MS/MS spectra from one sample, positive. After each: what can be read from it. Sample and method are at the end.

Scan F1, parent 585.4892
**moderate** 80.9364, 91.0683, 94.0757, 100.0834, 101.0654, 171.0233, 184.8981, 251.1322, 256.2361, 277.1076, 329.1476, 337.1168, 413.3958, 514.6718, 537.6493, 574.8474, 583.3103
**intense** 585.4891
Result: The ion is C36H66NaO4+. This ion alone may not settle the call. Observed at 8.6 min.

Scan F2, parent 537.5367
**moderate** 300.3110
**intense** 281.2975, 282.2810 [C18H36NO+], 283.2831, 299.3076 [C18H39N2O+], 537.5380 [C34H69N2O2+ (precursor)]
Result: Tentatively N-[2-(hexadecanoylamino)ethyl]hexadecanamide, CCCCCCCCCCCCCCCC(=O)NCCNC(=O)CCCCCCCCCCCCCCC or a related isomer (C34H68N2O2, [M+H]+). Likely class: Fatty Acyls. Observed at 8.6 min.
Chance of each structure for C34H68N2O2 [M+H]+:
- N-[2-(hexadecanoylamino)ethyl]hexadecanamide, CCCCCCCCCCCCCCCC(=O)NCCNC(=O)CCCCCCCCCCCCCCC 0.68
- none of these 0.32

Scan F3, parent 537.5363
**faint** 284.2859
**moderate** 283.2863, 300.3120, 537.5373 [C34H69N2O2+ (precursor)]
**intense** 281.2968 [C18H37N2+], 282.2809 [C18H36NO+], 299.3075 [C18H39N2O+]
Result: Tentatively N-[2-(hexadecanoylamino)ethyl]hexadecanamide, CCCCCCCCCCCCCCCC(=O)NCCNC(=O)CCCCCCCCCCCCCCC or a related isomer (C34H68N2O2, [M+H]+). Likely class: Fatty Acyls. Observed at 8.6 min.
Chance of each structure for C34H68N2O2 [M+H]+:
- N-[2-(hexadecanoylamino)ethyl]hexadecanamide, CCCCCCCCCCCCCCCC(=O)NCCNC(=O)CCCCCCCCCCCCCCC 0.68
- none of these 0.32

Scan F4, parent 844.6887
**faint** 91.0547, 108.0874, 117.0896, 250.2578, 647.6092 [C46H79O+], 666.6255, 842.6733
**moderate** 263.2583, 280.2650 [C18H34NO+], 298.2755 [C18H36NO2+], 646.6258, 684.6348, 807.9981
**intense** 262.2543 [C18H32N+], 664.6310, 665.6315, 682.6369 [C42H84NO5+], 683.6387
Result: Probably HexCer 42:1;O4, C48H93NO10, as [M+H]+. Observed at 8.6 min.

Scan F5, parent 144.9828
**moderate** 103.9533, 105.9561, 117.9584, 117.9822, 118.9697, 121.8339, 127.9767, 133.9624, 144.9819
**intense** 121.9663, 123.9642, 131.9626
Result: Reads as inorganic or metal-containing ion. Observed at 8.6 min.

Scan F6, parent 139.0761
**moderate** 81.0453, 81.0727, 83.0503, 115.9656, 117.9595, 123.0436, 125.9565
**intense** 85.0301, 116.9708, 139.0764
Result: Tentative composition C8H11O2+. This scan alone may not settle the call. Observed at 8.7 min.

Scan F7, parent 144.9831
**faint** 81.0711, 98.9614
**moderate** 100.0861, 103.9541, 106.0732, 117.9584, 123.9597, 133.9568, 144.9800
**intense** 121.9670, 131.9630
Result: Reads as inorganic or metal-containing ion. Observed at 8.7 min.

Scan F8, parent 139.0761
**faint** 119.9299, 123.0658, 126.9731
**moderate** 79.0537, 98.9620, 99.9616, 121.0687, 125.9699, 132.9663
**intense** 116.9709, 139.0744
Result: The ion is C8H11O2+. This scan alone may not settle the call. Observed at 8.7 min.

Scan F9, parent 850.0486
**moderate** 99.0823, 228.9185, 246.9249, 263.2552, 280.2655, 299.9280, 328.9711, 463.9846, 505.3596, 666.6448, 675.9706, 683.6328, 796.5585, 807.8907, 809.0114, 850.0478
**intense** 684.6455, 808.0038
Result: Neutral losses: C3H6 to 808.0038. Observed at 8.7 min.

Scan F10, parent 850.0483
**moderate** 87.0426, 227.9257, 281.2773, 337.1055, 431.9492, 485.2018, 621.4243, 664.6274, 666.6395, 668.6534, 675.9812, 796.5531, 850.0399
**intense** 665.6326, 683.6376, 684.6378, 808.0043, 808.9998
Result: Neutral losses: C3H6 to 808.0043. Observed at 8.8 min.

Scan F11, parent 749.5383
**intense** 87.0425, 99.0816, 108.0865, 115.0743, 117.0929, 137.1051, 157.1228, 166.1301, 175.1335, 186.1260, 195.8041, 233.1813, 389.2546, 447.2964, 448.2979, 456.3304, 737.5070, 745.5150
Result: Fragments with one fitting formula: 157.1228 C9H17O2+. Observed at 8.8 min.

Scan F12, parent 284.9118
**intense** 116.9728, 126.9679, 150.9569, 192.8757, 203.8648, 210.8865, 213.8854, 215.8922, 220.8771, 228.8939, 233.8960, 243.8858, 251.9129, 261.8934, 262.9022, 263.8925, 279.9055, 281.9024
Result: No confident match or formula. Observed at 8.9 min.

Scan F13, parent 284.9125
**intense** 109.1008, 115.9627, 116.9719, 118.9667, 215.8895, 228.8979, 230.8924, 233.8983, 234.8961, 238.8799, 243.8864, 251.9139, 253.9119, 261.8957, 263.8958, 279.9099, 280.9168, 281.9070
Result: No annotation. Observed at 8.9 min.

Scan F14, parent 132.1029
**moderate** 89.0032, 97.0099, 110.0173, 117.9604, 119.9567, 132.1047
**intense** 86.0969 [C5H12N+], 115.9650
Result: Tentatively Leucine, CC(C)CC(N)C(=O)O or a related isomer (C6H13NO2, [M+H]+). Likely class: Carboxylic acids and derivatives. Observed at 8.9 min.
Chance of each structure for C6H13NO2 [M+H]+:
- Leucine, CC(C)CC(N)C(=O)O 0.52
- Isoleucine, CCC(C)C(N)C(=O)O 0.06
- none of these 0.42

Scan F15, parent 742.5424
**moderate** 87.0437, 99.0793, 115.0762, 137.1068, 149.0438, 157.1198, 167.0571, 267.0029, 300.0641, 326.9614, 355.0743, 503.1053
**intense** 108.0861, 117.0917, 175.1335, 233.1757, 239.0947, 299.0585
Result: Fragments with one fitting formula: 137.1068 C8H13N2+, 117.0917 C6H13O2+, 115.0762 C6H11O2+, 87.0437 C4H7O2+. Observed at 8.9 min.

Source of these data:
Instrument: maXis
This injection: run type: blank
Data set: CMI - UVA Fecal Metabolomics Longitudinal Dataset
